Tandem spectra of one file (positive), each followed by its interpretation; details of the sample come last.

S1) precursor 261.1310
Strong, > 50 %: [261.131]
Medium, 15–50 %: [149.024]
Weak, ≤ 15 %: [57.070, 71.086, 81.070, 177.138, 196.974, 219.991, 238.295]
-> Small ions: 71.086 C5H11+, 57.070 C4H9+. Retention 545 s.

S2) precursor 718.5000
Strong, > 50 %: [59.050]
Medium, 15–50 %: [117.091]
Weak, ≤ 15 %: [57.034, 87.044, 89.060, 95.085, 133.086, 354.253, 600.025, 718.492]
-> Small ions: 133.086 C6H13O3+, 117.091 C6H13O2+, 95.085 C7H11+, 89.060 C4H9O2+, 87.044 C4H7O2+, 59.050 C3H7O+, 57.034 C3H5O+. Ranked ion formulas (unconfirmed): C38H73NO9P+ (76% of fragment height); C40H68N3O8+ (80% of fragment height). Retention 550 s.

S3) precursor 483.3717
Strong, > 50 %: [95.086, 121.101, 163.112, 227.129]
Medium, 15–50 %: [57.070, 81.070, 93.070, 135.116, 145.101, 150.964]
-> Small ions: 163.112 C11H15O+, 145.101 C11H13+, 135.116 C10H15+, 121.101 C9H13+, 95.086 C7H11+, 93.070 C7H9+, 81.070 C6H9+, 57.070 C4H9+. Retention 551 s.

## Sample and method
Source: Mus musculus
Mass spectrometer: Q Exactive
Health: healthy
Treatment: control (no sleep deprivation)
Extract: methanol-water (4:1)
Material: serum
Method: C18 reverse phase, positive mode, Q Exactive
Strain: C57BL/6N
Project: ONR Primary - plasma
MassIVE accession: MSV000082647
